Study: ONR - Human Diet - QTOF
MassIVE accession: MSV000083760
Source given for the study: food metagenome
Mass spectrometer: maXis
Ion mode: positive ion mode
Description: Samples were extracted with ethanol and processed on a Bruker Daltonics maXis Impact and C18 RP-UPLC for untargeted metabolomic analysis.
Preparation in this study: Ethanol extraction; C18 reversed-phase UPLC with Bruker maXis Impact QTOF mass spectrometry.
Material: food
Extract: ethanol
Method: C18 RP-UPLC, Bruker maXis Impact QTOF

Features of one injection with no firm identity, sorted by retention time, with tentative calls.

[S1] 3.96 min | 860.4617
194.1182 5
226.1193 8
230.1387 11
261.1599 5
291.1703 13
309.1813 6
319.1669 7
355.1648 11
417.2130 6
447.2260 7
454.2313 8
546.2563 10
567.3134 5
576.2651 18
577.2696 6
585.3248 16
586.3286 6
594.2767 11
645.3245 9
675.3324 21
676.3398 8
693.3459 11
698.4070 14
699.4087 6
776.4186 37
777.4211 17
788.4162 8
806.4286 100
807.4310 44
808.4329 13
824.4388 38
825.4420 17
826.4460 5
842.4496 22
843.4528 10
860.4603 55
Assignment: Neutral losses: H2O to 842.4496, 2 H2O to 824.4388, 3 H2O to 806.4286, C6H10O5 to 698.4070. No confident formula. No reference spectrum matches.

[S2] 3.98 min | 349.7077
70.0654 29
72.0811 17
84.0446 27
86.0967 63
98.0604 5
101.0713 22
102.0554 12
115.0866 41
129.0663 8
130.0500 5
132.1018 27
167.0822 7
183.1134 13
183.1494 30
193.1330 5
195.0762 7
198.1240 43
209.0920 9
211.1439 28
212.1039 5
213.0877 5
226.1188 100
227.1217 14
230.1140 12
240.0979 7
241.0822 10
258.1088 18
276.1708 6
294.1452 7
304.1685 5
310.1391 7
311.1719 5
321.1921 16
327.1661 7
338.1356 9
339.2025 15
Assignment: Low-mass fragments fit 132.1018 C6H14NO2+, 130.0500 C5H8NO3+, 129.0663 C5H9N2O2+, 115.0866 C5H11N2O+, 102.0554 C4H8NO2+, 101.0713 C4H9N2O+, 98.0604 C5H8NO+, 86.0967 C5H12N+, 84.0446 C4H6NO+, 72.0811 C4H10N+, 70.0654 C4H8N+. No confident formula. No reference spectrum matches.

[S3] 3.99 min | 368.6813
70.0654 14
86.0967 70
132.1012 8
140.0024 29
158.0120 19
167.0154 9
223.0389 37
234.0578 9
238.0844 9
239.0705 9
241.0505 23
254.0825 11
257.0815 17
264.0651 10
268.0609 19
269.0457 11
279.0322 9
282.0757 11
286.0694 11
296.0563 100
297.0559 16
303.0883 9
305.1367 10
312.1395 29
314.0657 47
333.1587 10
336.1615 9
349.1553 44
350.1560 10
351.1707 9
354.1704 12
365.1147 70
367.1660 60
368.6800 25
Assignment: Low-mass fragments fit 86.0967 C5H12N+, 70.0654 C4H8N+. No confident formula. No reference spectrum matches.

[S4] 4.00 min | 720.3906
101.0711 1 C4H9N2O+
183.1488 1 C10H19N2O+
211.1439 1 C11H19N2O2+
226.1184 3 C10H16N3O3+
230.1148 2
244.1299 3
258.1102 1
339.2021 1
355.1625 3
454.2278 3 C18H33N5NaO7+
462.2314 4
468.2438 3 C19H35N5NaO7+
469.2481 2
478.1956 2 C23H30N2O9+•
484.2927 1
490.2296 5 C23H32N5O7+
506.1921 2
508.2396 4
509.2412 1
512.2894 1
512.9662 1
513.2984 1
539.3223 1
561.3030 3
567.3149 4
568.3157 2
577.2659 1
585.3245 2
589.2968 2
607.3065 16 C26H44N6NaO9+
608.3065 5
609.3094 2
698.4094 11
699.4120 5
702.3738 1
720.3904 100 C32H55N7NaO10+ (precursor)
Assignment: Ion C32H55N7NaO10+, likely [M+Na]+ of C32H55N7O10; structure open. Likely class: Carboxylic acids and derivatives. Another ion of the same compound would help confirm this.

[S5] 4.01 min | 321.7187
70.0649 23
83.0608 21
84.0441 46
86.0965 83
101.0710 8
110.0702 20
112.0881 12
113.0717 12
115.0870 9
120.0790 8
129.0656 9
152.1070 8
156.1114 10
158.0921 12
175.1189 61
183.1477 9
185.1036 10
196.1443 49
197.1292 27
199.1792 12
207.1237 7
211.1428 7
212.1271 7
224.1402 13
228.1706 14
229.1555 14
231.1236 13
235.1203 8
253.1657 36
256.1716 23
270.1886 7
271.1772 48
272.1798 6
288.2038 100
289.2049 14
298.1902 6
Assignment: Low-mass fragments fit 115.0870 C5H11N2O+, 101.0710 C4H9N2O+, 86.0965 C5H12N+, 84.0441 C4H6NO+, 83.0608 C4H7N2+, 70.0649 C4H8N+. No confident formula. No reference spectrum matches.

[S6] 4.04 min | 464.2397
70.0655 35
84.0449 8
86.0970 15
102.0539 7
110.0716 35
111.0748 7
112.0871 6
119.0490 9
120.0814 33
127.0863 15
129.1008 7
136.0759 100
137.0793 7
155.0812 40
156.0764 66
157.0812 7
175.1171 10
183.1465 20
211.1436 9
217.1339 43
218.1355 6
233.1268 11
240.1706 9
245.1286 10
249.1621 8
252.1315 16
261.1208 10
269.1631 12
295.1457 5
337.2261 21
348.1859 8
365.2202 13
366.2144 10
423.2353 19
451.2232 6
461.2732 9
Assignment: Low-mass fragments fit 156.0764 C6H10N3O2+, 155.0812 C7H11N2O2+, 136.0759 C8H10NO+, 127.0863 C6H11N2O+, 112.0871 C5H10N3+, 110.0716 C5H8N3+, 86.0970 C5H12N+, 84.0449 C4H6NO+, 70.0655 C4H8N+. Ranked ion formulas (unconfirmed): C23H34N3O7+ (score 0.23, explains 78%). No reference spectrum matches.

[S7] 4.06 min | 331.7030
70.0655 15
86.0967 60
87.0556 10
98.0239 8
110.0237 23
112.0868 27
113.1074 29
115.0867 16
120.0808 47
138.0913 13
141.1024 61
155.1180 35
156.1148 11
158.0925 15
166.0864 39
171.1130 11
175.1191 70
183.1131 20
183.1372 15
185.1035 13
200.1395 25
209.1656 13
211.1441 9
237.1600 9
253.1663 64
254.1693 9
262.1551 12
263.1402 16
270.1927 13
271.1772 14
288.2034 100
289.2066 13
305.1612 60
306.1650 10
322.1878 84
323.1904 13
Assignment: Low-mass fragments fit 120.0808 C8H10N+, 115.0867 C5H11N2O+, 113.1074 C6H13N2+, 112.0868 C5H10N3+, 110.0237 C5H4NO2+, 98.0239 C4H4NO2+, 87.0556 C3H7N2O+, 86.0967 C5H12N+, 70.0655 C4H8N+. No confident formula. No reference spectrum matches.

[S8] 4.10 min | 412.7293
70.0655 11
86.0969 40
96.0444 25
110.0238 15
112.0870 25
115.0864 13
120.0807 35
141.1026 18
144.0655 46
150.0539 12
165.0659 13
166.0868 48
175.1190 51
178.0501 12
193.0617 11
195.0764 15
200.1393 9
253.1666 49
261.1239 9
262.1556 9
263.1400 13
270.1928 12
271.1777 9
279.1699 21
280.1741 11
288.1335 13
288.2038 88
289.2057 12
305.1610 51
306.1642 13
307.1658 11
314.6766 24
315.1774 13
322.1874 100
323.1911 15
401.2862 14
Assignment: Low-mass fragments fit 166.0868 C9H12NO2+, 144.0655 C6H10NO3+, 141.1026 C7H13N2O+, 120.0807 C8H10N+, 115.0864 C5H11N2O+, 112.0870 C5H10N3+, 110.0238 C5H4NO2+, 96.0444 C5H6NO+, 86.0969 C5H12N+, 70.0655 C4H8N+. No confident formula. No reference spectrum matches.
